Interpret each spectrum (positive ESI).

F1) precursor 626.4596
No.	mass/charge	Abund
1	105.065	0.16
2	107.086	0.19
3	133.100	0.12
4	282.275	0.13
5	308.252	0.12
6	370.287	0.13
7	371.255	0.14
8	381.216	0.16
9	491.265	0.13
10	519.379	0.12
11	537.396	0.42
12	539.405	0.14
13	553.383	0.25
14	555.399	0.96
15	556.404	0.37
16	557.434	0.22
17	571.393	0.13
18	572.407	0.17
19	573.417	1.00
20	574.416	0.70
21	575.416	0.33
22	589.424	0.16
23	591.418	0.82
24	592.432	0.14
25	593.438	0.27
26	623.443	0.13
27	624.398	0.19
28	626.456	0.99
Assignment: Neutral losses: H2O + NH3 to 591.418. Low-mass fragments fit 107.086 C8H11+. It comes off at 1278 s.

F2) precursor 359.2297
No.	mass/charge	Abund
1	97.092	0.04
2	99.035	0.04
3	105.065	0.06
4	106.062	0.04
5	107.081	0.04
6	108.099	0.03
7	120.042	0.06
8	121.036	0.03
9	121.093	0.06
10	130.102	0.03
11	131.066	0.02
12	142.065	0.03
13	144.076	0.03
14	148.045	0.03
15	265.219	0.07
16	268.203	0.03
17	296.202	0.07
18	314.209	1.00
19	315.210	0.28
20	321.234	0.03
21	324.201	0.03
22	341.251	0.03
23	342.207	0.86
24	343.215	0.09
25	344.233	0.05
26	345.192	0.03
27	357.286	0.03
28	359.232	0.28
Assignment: Neutral losses: CH3NO to 314.209. Tentative formulas, best first: C21H31N2O3+, score 0.38. It comes off at 1279 s.

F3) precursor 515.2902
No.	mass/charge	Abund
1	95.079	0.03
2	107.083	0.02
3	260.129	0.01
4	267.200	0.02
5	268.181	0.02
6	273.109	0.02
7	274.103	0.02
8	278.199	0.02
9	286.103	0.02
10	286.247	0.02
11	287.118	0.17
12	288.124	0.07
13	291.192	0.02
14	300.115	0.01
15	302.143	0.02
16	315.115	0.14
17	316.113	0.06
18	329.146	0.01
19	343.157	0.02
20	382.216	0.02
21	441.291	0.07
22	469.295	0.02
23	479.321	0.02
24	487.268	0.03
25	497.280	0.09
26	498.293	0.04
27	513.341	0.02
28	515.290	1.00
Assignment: Neutral losses: H2O to 497.280, C2H2O3 to 441.291. It comes off at 1280 s.

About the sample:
Sample origin: Bacteria (unidentified marine isolate)
MS platform: micrOTOF-Q II
Insecticidal activity class: C
Medium: A1 liquid medium
Material: bacterial culture extract
Method: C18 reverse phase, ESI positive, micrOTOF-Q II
Extract: ethyl acetate
Title: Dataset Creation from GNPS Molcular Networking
